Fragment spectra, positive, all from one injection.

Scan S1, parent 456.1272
MINOR | 100.0393	118.0497	278.0574	294.0841	334.1068	336.1234	366.0958	393.1146	410.1225 [C20H21NNaO7+ (loss of CH2O2)]	438.1181 [C21H21NNaO8+ (loss of H2O)]	439.1205
MAJOR | 293.0803	392.1114 [C20H19NNaO6+ (loss of CH2O2 + H2O)]	456.1281 [C21H23NNaO9+ (precursor)]
Interpretation: Ion formula probably C21H23NNaO9+. Another ion of the same compound would help confirm this. Estimated probability 0.58. Eluted at 314 s.

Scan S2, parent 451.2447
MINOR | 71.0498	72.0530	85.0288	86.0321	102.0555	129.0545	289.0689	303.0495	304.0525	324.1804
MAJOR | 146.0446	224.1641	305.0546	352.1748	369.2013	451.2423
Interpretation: Small ions: 85.0288 C4H5O2+, 71.0498 C4H7O+. Formula candidates: C23H35N2O7+ (score 0.27, explains 68%). Eluted at 290 s.

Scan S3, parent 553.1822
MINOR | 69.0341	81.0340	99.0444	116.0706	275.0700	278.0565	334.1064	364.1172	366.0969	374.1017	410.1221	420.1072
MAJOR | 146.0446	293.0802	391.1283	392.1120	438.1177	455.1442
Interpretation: Mass differences fit C6H10O5 to 391.1283. Small ions: 99.0444 C5H7O2+, 81.0340 C5H5O+, 69.0341 C4H5O+. Formula candidates: C28H29N2O10+ (score 0.12, explains 98%). Eluted at 310 s.

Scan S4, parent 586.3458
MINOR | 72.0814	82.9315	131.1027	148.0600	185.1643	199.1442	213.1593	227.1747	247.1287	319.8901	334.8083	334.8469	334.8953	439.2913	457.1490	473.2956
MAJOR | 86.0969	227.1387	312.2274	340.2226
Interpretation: Small ions: 86.0969 C5H12N+. Eluted at 316 s.

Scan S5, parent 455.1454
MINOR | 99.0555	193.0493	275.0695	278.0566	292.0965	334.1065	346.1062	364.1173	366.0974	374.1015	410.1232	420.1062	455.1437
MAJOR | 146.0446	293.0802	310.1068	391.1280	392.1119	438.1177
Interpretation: Mass differences fit NH3 to 438.1177, CH2O2 + H2O to 391.1280. Formula candidates: C23H23N2O8+ (score 0.66, explains 98%); C15H27N4O10S+ (score 0.23, explains 100%). Under C23H23N2O8+: fragment formulas: 438.1177 C23H20NO8+, 420.1062 C23H18NO7+, 392.1119 C22H18NO6+, 391.1280 C22H19N2O5+, 374.1015 C22H16NO5+, 364.1173 C21H18NO5+, 310.1068 C18H16NO4+, 293.0802 C18H13O4+, 292.0965 C18H14NO3+, 146.0446 C5H8NO4+. Eluted at 310 s.

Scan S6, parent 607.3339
MINOR | 97.1016 [C7H13+]	107.0858 [C8H11+]	109.1011 [C8H13+]	121.1014 [C9H13+]	127.0389 [C6H7O3+]	135.1165 [C10H15+]	139.1115 [C9H15O+]	143.1065 [C8H15O2+]	169.1217 [C10H17O2+]	277.2529 [C19H33O+]	334.8256	334.8590
MAJOR | 81.0704 [C6H9+]	95.0859 [C7H11+]	123.1171 [C9H15+]	137.1324 [C10H17+]	149.1325 [C11H17+]	157.1217 [C9H17O2+]	187.1329 [C10H19O3+]	293.2475 [C19H33O2+]	305.2471 [C20H33O2+]	323.2589 [C20H35O3+]
Interpretation: Ion formula probably C29H51O13+. Another ion of the same compound would help confirm this. Estimated probability 0.68. Eluted at 314 s.

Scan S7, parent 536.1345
MINOR | 84.0448	130.0498	155.0812	246.0774	255.0885	257.0762	258.0759	260.0373	278.0476	287.0357	287.0580	343.0954	370.0737	390.0641	415.0953	536.1326 [C23H26N3O10S+ (precursor)]
MAJOR | 286.0526	288.0682	304.0631 [C15H14NO4S+]	389.0793	407.0899 [C18H19N2O7S+]	461.1004 [C21H21N2O8S+ (loss of C2H5NO2)]
Interpretation: C23H26N3O10S+; most likely C23H25N3O10S as [M+H]+. No structure assigned. Likely class: Carboxylic acids and derivatives. Estimated probability 0.72. Eluted at 298 s.
Structure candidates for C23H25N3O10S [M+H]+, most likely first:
0.15 NC(CCC(=O)NC(CSc1c(C(=O)c2ccccc2)cc(O)c(O)c1O)C(=O)NCC(=O)O)C(=O)O (in silico)
0.85 not listed

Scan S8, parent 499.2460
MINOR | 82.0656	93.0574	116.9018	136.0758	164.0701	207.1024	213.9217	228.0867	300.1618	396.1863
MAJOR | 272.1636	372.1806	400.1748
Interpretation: Small ions: 82.0656 C5H8N+. Formula candidates: C27H35N2O7+ (score 0.10, explains 81%). Eluted at 316 s.

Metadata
Source: Hemerocallis
MS platform: Orbitrap Fusion
Sample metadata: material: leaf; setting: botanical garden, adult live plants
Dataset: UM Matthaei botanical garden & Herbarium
